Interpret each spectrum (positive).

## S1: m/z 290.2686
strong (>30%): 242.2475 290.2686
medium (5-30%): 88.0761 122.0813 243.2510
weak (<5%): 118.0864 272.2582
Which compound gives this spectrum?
Ion C16H36NO3+, likely [M+H]+ of C16H35NO3; structure open. Estimated probability 0.81. Retention time: 279 s.
Annotated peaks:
290.2686: C16H36NO3+ precursor
272.2582: C16H34NO2+ (loss of H2O)
242.2475: C15H32NO+ (loss of CH4O2)
122.0813: C4H12NO3+
118.0864: C5H12NO2+
88.0761: C4H10NO+
Ranked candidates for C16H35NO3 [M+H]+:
N,N-bis(2-hydroxyethyl)dodecan-1-amine oxide, CCCCCCCCCCCC[N+]([O-])(CCO)CCO (0.46)
not listed (0.54)

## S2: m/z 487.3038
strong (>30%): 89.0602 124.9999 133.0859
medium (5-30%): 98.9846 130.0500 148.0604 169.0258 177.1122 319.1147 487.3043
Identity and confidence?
Tentatively CCCCCCCCCCCCOCCOCCOCCOCCOCCOP(=O)(O)O or a related isomer (C22H47O9P, [M+H]+). A better scan would help confirm this. Estimated probability 0.59. Retention time: 279 s.
Annotated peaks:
487.3043: C22H48O9P+ precursor
319.1147: C10H24O9P+
169.0258: C4H10O5P+
124.9999: C2H6O4P+
98.9846: H4O4P+
89.0602: C4H9O2+
Ranked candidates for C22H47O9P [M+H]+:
CCCCCCCCCCCCOCCOCCOCCOCCOCCOP(=O)(O)O (0.59)
not listed (0.41)

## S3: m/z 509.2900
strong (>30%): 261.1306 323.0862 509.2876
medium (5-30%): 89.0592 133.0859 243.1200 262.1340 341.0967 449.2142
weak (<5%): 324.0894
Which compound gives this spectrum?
Best ion formula, uncertain: C22H47NaO9P+. This ion alone may not settle the call. Estimated probability 0.60. Retention time: 280 s.
Annotated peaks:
509.2876: C22H47NaO9P+ precursor
341.0967: C10H23NaO9P+
323.0862: C10H21NaO8P+
89.0592: C4H9O2+

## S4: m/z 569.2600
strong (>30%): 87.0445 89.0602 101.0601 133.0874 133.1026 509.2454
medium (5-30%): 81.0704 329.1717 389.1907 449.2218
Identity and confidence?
Best ion formula, uncertain: C26H42NaO12+. This ion alone may not settle the call. Estimated probability 0.71. Retention time: 280 s.
Annotated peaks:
449.2218: C24H33O8+
389.1907: C20H30NaO6+
329.1717: C18H26NaO4+
101.0601: C5H9O2+
89.0602: C4H9O2+
87.0445: C4H7O2+
81.0704: C6H9+

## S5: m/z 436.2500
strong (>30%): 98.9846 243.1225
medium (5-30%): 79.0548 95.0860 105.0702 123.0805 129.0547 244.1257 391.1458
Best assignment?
Best ion formula, uncertain: C20H38NO9+. This ion alone may not settle the call. Estimated probability 0.57. Retention time: 282 s.
Annotated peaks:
243.1225: C12H19O5+
129.0547: C6H9O3+
123.0805: C8H11O+
105.0702: C8H9+
95.0860: C7H11+
79.0548: C6H7+

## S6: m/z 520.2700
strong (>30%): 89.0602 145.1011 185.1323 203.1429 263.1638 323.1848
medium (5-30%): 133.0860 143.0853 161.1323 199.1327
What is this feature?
Best ion formula, uncertain: C24H42NO11+. A better scan would help confirm this. Estimated probability 0.53. Retention time: 282 s.
Annotated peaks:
323.1848: C18H27O5+
263.1638: C16H23O3+
203.1429: C14H19O+
199.1327: C11H19O3+
185.1323: C14H17+
161.1323: C12H17+
145.1011: C11H13+
143.0853: C11H11+
89.0602: C4H9O2+

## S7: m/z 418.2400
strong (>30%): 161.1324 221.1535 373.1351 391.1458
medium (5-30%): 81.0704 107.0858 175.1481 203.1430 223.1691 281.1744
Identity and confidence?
Ion C20H36NO8+, likely [M+NH4]+ of C20H32O8; structure open. Estimated probability 0.92. Retention time: 282 s.
Annotated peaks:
281.1744: C16H25O4+
223.1691: C14H23O2+
221.1535: C14H21O2+
203.1430: C14H19O+
175.1481: C13H19+
161.1324: C12H17+
107.0858: C8H11+
81.0704: C6H9+

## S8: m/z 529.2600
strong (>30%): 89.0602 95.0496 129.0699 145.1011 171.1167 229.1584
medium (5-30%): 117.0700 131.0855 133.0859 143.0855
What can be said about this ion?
Ion C26H41O11+, likely [M+H]+ of C26H40O11; structure open. Estimated probability 0.76. Retention time: 282 s.
Annotated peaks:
229.1584: C16H21O+
171.1167: C13H15+
145.1011: C11H13+
143.0855: C11H11+
131.0855: C10H11+
129.0699: C10H9+
117.0700: C9H9+
95.0496: C6H7O+
89.0602: C4H9O2+

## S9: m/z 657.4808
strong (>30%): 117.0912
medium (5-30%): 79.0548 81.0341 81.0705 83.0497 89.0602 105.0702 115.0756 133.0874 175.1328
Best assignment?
Likely PPG (11), CC(O)COC(C)COC(C)COC(C)COC(C)COC(C)COC(C)COC(C)COC(C)COC(C)COC(C)CO (C33H68O12, [M+H]+). Estimated probability 0.77. Retention time: 283 s.
Annotated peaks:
175.1328: C9H19O3+
117.0912: C6H13O2+
115.0756: C6H11O2+
105.0702: C8H9+
89.0602: C4H9O2+
83.0497: C5H7O+
81.0705: C6H9+
81.0341: C5H5O+
79.0548: C6H7+
Ranked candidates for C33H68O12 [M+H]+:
PPG (11), CC(O)COC(C)COC(C)COC(C)COC(C)COC(C)COC(C)COC(C)COC(C)COC(C)COC(C)CO (0.77)
not listed (0.23)

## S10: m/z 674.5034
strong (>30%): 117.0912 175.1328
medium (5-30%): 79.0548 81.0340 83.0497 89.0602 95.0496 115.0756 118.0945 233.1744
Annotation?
[M+NH4]+ of C33H68O12; best candidate, uncertain: PPG (11), CC(O)COC(C)COC(C)COC(C)COC(C)COC(C)COC(C)COC(C)COC(C)COC(C)COC(C)CO. Estimated probability 0.67. Retention time: 284 s.
Annotated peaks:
233.1744: C12H25O4+
175.1328: C9H19O3+
117.0912: C6H13O2+
115.0756: C6H11O2+
95.0496: C6H7O+
89.0602: C4H9O2+
83.0497: C5H7O+
81.0340: C5H5O+
79.0548: C6H7+
Ranked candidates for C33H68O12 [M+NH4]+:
PPG (11), CC(O)COC(C)COC(C)COC(C)COC(C)COC(C)COC(C)COC(C)COC(C)COC(C)COC(C)CO (0.67)
not listed (0.33)

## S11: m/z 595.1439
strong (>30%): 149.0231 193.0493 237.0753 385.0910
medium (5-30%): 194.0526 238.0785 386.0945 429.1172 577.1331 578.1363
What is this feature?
[M+H]+ of C30H26O13; best candidate, uncertain: O=C(O)c1ccc(C(=O)OCCOC(=O)c2ccc(C(=O)OCCOC(=O)c3ccc(C(=O)OCCO)cc3)cc2)cc1. Estimated probability 0.61. Retention time: 284 s.
Annotated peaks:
577.1331: C30H25O12+ (loss of H2O)
237.0753: C12H13O5+
193.0493: C10H9O4+
149.0231: C8H5O3+
Ranked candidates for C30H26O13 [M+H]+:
O=C(O)c1ccc(C(=O)OCCOC(=O)c2ccc(C(=O)OCCOC(=O)c3ccc(C(=O)OCCO)cc3)cc2)cc1 (0.61)
not listed (0.39)

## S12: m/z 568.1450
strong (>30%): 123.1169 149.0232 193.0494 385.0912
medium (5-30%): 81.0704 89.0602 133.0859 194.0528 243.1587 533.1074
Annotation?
Neutral losses: H2O + NH3 to 533.1074. Small ions: 89.0602 C4H9O2+, 81.0704 C6H9+. Possible markers: 89.0602 (polyethylene glycol unit). Retention time: 284 s.

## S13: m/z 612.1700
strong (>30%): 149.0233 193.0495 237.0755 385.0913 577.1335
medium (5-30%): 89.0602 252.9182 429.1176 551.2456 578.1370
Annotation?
Ion C30H30NO13+, likely [M+NH4]+ of C30H26O13; structure open. Estimated probability 0.89. Retention time: 285 s.
Annotated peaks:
577.1335: C30H25O12+ (loss of H2O + NH3)
385.0913: C20H17O8+
237.0755: C12H13O5+
193.0495: C10H9O4+
149.0233: C8H5O3+
89.0602: C4H9O2+
Ranked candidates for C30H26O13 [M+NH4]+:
O=C(O)c1ccc(C(=O)OCCOC(=O)c2ccc(C(=O)OCCOC(=O)c3ccc(C(=O)OCCO)cc3)cc2)cc1 (0.26)
not listed (0.74)

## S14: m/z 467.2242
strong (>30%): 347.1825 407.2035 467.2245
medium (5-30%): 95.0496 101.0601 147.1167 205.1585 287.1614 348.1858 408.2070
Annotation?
Ion C22H36NaO9+, likely [M+Na]+ of C22H36O9; structure open. Estimated probability 0.82. Retention time: 285 s.
Annotated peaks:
467.2245: C22H36NaO9+ precursor
407.2035: C20H32NaO7+ (loss of C2H4O2)
287.1614: C16H24NaO3+
147.1167: C11H15+
101.0601: C5H9O2+
95.0496: C6H7O+

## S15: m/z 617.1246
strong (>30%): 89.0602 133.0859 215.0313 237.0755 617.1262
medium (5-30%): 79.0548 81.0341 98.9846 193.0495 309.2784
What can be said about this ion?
[M+Na]+ of C30H26O13; best candidate, uncertain: O=C(O)c1ccc(C(=O)OCCOC(=O)c2ccc(C(=O)OCCOC(=O)c3ccc(C(=O)OCCO)cc3)cc2)cc1. This ion alone may not settle the call. Estimated probability 0.55. Retention time: 285 s.
Annotated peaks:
617.1262: C30H26NaO13+ precursor
215.0313: C10H8NaO4+
89.0602: C4H9O2+
81.0341: C5H5O+
79.0548: C6H7+

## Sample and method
Organism or sample type: Homo sapiens
Acquired on: Q Exactive
Preparation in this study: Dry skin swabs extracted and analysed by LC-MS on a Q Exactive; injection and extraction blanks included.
Sample: clinical group: post rupture; material: skin swab, left hip (dry swab); time: 6 days since placement
Project: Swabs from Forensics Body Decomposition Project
